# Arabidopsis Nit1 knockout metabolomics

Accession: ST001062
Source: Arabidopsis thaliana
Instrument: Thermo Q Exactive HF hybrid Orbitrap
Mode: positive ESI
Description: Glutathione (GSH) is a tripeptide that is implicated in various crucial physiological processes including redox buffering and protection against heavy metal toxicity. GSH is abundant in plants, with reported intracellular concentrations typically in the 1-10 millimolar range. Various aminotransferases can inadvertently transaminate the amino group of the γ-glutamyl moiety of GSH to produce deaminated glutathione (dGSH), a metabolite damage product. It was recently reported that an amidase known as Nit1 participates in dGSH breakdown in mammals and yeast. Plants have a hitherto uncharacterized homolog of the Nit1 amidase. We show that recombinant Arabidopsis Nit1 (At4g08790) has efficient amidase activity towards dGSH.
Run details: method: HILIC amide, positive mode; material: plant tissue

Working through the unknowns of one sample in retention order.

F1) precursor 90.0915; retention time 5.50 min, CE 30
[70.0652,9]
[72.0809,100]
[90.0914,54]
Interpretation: [M+H]+ of C4H11NO, probably Dimethylethanolamine, CN(C)CCO.
Peaks: 72.0809 C4H10N+ (H2O lost) | 90.0914 precursor
Candidates for C4H11NO [M+H]+, with the chance of each: 0.77 Dimethylethanolamine, CN(C)CCO | 0.23 something else

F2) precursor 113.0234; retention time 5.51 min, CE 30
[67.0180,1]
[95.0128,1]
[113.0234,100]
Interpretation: C5H5O3+; most likely C5H4O3 as [M+H]+. No structure assigned.
Peaks: 67.0180 C4H3O+ (CH2O2 lost) | 95.0128 C5H3O2+ (H2O lost) | 113.0234 precursor
Candidates for C5H4O3 [M+H]+, with the chance of each: 0.09 3-Hydroxy-4H-pyran-4-one, O=c1ccocc1O | 0.04 3-hydroxy-2H-pyran-2-one, O=c1occcc1O | 0.04 5-hydroxypyran-2-one, O=c1ccc(O)co1 | 0.83 something else

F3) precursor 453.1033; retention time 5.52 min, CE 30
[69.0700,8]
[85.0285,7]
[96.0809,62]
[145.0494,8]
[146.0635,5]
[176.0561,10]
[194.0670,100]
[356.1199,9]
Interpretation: Tentatively 5-Methylthio-n-pentyl glucosinolate, CSCCCCCC(=NOS(=O)(=O)O)SC1OC(CO)C(O)C(O)C1O (C13H25NO9S3, [M+NH4]+).
Peaks: 69.0700 C5H9+ | 85.0285 C4H5O2+ | 96.0809 C6H10N+ | 145.0494 C6H9O4+ | 146.0635 C6H12NOS+ | 356.1199 C13H26NO6S2+ (H3NO3S lost)
Candidates for C13H25NO9S3 [M+NH4]+, with the chance of each: 0.66 5-Methylthio-n-pentyl glucosinolate, CSCCCCCC(=NOS(=O)(=O)O)SC1OC(CO)C(O)C(O)C1O | 0.34 something else

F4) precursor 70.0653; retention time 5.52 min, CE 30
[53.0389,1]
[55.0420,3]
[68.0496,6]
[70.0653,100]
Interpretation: Composition C4H8N+; not identified further.

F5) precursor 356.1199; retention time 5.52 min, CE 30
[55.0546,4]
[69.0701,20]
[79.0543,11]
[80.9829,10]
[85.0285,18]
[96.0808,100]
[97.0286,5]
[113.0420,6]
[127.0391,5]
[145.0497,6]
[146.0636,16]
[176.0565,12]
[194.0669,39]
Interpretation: [M+H]+ of C13H25NO6S2, probably 5-Methylthiopentyldesulfoglucosinolate, CSCCCCCC(=NO)SC1OC(CO)C(O)C(O)C1O. Likely class: Organooxygen compounds.
Peaks: 55.0546 C4H7+ | 69.0701 C5H9+ | 79.0543 C6H7+ | 85.0285 C4H5O2+ | 96.0808 C6H10N+ | 97.0286 C5H5O2+ | 113.0420 C6H9S+ | 127.0391 C6H7O3+ | 145.0497 C6H9O4+ | 146.0636 C6H12NOS+ | 176.0565 C7H14NS2+ | 194.0669 C7H16NOS2+ from *SC(CCCCCSC)=NO
Candidates for C13H25NO6S2 [M+H]+, with the chance of each: 0.70 5-Methylthiopentyldesulfoglucosinolate, CSCCCCCC(=NO)SC1OC(CO)C(O)C(O)C1O | 0.04 C[S+]([O-])CCCCCC(=N)SC1OC(CO)C(O)C(O)C1O | 0.26 something else

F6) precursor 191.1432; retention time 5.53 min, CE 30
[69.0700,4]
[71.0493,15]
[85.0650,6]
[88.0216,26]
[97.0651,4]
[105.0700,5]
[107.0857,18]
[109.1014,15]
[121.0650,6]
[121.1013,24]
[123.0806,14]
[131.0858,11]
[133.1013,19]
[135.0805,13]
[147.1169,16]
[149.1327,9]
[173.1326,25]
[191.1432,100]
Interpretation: Composition C13H19O+; not identified further.
Peaks: 69.0700 C5H9+ | 71.0493 C4H7O+ | 85.0650 C5H9O+ | 97.0651 C6H9O+ (C7H10 lost) | 105.0700 C8H9+ (C5H10O lost) | 107.0857 C8H11+ (C5H8O lost) | 109.1014 C8H13+ (C5H6O lost) | 121.0650 C8H9O+ (C5H10 lost) | 121.1013 C9H13+ (C4H6O lost) | 123.0806 C8H11O+ (C5H8 lost) | 131.0858 C10H11+ (C3H8O lost) | 133.1013 C10H13+ (C3H6O lost) | 135.0805 C9H11O+ (C4H8 lost) | 147.1169 C11H15+ (C2H4O lost) | 149.1327 C11H17+ (C2H2O lost) | 173.1326 C13H17+ (H2O lost) | 191.1432 precursor

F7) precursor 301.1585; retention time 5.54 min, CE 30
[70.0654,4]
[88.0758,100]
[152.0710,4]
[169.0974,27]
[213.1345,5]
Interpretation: Candidate ion formulas, none certain: C14H25N2O3S+, score 0.74. If right, neutral C14H24N2O3S, [M+H]+. Assuming C14H25N2O3S+: fragment formulas: 169.0974 C8H13N2O2+, 152.0710 C8H10NO2+, 88.0758 C4H10NO+, 70.0654 C4H8N+.

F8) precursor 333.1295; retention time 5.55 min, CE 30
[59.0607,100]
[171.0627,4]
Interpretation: Low-mass fragments fit 59.0607 C2H7N2+. Candidate ion formulas, none certain: C13H21N2O8+, score 0.89. If right, neutral C13H20N2O8, [M+H]+.

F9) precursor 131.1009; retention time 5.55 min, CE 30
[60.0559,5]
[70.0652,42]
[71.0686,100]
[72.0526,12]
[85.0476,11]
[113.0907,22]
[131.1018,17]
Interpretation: Composition C5H12N3O+; not identified further. What was isolated is the M+1 isotope of that ion.

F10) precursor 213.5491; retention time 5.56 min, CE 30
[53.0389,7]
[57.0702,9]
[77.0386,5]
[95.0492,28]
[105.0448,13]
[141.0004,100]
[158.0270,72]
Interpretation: Unknown. The spectrum may be mixed.

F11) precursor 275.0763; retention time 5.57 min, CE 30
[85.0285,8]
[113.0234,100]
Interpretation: Tentatively Erigeroside, O=c1ccocc1OC1OC(CO)C(O)C(O)C1O or a related isomer (C11H14O8, [M+H]+). Likely class: Organooxygen compounds.
Peaks: 85.0285 C4H5O2+ | 113.0234 C5H5O3+
Candidates for C11H14O8 [M+H]+, with the chance of each: 0.54 Erigeroside, O=c1ccocc1OC1OC(CO)C(O)C(O)C1O | 0.46 something else

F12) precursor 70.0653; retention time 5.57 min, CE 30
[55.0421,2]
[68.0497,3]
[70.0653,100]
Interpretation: Composition C4H8N+; not identified further.

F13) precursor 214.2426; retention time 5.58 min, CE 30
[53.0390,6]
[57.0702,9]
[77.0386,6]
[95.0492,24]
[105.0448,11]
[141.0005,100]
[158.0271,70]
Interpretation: No annotation.

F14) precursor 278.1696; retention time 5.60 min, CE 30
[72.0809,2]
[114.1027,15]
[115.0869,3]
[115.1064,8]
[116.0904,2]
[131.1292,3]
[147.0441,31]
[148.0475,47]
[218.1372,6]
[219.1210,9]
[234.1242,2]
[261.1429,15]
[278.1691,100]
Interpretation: Composition C14H21N4O2+; not identified further. What was isolated is the M+1 isotope of that ion.

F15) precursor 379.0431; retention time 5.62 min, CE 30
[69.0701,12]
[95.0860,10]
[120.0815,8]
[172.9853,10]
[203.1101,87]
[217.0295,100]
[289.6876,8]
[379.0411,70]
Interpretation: Composition C15H16KO9+; not identified further. This ion alone may not settle the call.
